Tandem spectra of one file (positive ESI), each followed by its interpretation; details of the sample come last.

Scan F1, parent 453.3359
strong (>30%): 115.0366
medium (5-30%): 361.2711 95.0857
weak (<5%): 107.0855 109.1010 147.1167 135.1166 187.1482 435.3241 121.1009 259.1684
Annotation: Tentative composition C30H45O3+. RT = 392 s

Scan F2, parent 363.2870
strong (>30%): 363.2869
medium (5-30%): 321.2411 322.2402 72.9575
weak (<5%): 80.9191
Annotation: Losses from the precursor: C3H6 to 321.2411. Tentative composition C21H40NaO3+. Another ion of the same compound would help confirm this. RT = 434 s

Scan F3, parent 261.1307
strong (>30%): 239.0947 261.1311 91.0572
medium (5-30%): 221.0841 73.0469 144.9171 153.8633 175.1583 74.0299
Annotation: Tentative composition C10H22NaO6+. Another ion of the same compound would help confirm this. Much of the strong signal is not assigned to this ion. RT = 567 s

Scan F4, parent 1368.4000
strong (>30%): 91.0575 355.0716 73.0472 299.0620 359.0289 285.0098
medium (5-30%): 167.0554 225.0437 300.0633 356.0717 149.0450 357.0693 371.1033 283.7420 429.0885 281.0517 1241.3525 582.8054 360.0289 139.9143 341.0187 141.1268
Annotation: Likely siloxane background ion. RT = 604 s

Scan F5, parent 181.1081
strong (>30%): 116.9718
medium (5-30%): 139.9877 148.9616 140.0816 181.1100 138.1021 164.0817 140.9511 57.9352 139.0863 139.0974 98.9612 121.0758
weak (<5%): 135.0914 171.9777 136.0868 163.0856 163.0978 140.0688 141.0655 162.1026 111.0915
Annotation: Composition C8H13N4O+; not identified further. Another ion of the same compound would help confirm this. Much of the strong signal is not assigned to this ion. RT = 705 s

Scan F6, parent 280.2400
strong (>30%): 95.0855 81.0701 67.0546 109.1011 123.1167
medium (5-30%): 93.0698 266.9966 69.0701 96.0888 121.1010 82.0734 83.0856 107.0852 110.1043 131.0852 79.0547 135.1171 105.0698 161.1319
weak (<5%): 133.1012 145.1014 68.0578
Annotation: Low-mass fragments fit 95.0855 C7H11+, 81.0701 C6H9+, 67.0546 C5H7+. RT = 453 s

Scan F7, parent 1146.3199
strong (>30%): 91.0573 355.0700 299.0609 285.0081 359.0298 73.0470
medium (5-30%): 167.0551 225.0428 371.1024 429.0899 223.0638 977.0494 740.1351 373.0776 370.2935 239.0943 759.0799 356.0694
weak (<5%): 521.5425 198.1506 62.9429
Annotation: Likely siloxane background ion. RT = 633 s

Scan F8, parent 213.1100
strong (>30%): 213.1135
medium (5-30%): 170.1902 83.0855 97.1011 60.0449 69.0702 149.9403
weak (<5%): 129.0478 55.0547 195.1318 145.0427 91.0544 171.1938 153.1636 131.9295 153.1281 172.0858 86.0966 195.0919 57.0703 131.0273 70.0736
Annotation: Low-mass fragments fit 97.1011 C7H13+, 83.0855 C6H11+, 60.0449 C2H6NO+. RT = 706 s

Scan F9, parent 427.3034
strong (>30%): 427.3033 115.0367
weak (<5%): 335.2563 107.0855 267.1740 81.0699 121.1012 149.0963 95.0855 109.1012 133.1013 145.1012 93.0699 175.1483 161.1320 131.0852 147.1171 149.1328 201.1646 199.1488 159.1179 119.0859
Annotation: Likely formula C22H44O6 ([M+Na]+, ion C22H44NaO6+). This scan alone may not settle the call. RT = 380 s

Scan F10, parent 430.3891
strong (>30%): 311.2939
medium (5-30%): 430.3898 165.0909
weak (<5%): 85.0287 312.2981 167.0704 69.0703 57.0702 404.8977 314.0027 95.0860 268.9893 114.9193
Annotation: Composition C25H52NO4+; not identified further. This scan alone may not settle the call. RT = 450 s

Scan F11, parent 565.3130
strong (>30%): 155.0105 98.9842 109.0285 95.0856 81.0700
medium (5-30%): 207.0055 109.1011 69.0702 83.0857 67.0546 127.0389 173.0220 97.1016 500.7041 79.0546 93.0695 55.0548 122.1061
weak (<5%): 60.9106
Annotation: Tentative composition C27H50O10P+. Likely class: Glycerophospholipids. RT = 397 s

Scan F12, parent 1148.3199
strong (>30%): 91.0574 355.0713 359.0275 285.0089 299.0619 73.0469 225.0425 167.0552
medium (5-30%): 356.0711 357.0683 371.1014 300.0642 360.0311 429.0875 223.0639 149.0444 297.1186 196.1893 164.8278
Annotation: Likely siloxane background ion. RT = 632 s

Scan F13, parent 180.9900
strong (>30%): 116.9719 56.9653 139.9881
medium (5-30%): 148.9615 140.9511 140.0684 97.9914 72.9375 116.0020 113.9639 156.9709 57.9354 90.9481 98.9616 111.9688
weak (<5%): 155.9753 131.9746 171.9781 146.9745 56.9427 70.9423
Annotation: Likely inorganic or metal-containing ion. RT = 734 s

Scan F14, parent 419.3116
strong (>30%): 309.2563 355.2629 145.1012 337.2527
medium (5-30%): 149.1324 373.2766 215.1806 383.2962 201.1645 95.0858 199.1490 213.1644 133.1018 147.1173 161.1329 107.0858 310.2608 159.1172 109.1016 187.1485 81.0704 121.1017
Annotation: Low-mass fragments fit 149.1324 C11H17+, 145.1012 C11H13+, 95.0858 C7H11+. RT = 405 s

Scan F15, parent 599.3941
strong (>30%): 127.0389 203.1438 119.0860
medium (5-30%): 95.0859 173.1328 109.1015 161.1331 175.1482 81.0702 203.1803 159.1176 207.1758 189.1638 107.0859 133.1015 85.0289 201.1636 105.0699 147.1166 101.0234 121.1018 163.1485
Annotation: Likely formula C36H54O7 ([M+H]+, ion C36H55O7+). RT = 388 s

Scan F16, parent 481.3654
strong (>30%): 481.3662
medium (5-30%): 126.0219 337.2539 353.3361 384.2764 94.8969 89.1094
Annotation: Composition C30H50NaO3+; not identified further. Another ion of the same compound would help confirm this. RT = 469 s

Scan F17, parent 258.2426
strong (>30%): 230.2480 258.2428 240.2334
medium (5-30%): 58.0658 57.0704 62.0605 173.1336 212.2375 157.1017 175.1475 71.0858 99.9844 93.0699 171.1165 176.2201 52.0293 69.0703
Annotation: Losses from the precursor: H2O to 240.2334, CO to 230.2480. Likely formula C15H31NO2 ([M+H]+, ion C15H32NO2+). RT = 381 s

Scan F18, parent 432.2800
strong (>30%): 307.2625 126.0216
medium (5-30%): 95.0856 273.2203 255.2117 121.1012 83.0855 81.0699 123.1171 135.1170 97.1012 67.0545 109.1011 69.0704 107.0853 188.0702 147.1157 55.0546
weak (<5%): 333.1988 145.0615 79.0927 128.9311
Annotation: Low-mass fragments fit 121.1012 C9H13+, 95.0856 C7H11+, 83.0855 C6H11+. RT = 375 s

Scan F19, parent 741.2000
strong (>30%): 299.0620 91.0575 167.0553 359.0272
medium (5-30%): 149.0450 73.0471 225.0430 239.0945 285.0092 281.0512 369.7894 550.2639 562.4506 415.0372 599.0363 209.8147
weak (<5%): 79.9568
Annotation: Likely siloxane background ion. RT = 576 s

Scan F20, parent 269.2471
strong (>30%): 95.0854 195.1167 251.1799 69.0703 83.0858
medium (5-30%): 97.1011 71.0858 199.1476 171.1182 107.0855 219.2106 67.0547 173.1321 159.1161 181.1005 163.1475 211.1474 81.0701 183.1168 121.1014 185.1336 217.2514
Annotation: Likely formula C17H32O2 ([M+H]+, ion C17H33O2+). RT = 436 s

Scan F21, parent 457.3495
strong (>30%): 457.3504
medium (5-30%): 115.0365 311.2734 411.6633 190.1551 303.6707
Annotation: Likely formula C24H50O6 ([M+Na]+, ion C24H50NaO6+). Likely class: Organooxygen compounds. Another ion of the same compound would help confirm this. RT = 457 s

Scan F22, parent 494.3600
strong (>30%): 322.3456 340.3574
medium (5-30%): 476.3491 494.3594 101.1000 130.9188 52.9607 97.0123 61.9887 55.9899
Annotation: Losses from the precursor: H2O to 476.3491. Likely the lipid LPE O-20:1 (C25H52NO6P, [M+H]+). RT = 463 s

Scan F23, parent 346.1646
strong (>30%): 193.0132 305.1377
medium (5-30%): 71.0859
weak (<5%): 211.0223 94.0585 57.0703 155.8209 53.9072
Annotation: Low-mass fragments fit 71.0859 C5H11+. Candidate ion formulas, none certain: C19H24NO5+, score 0.89. RT = 612 s

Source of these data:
Species: Mus musculus
Mass spectrometer: Q Exactive
Extract: methanol-water (1:1)
Latitude and longitude as deposited: 42.06 N, 87.67 W
Material: stool
Time: necropsy
Method: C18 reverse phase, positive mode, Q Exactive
Sleep: ad libitum
Strain: C57BL/6N
Treatment: MV
Data set: ONR Primary - Stool
Accession: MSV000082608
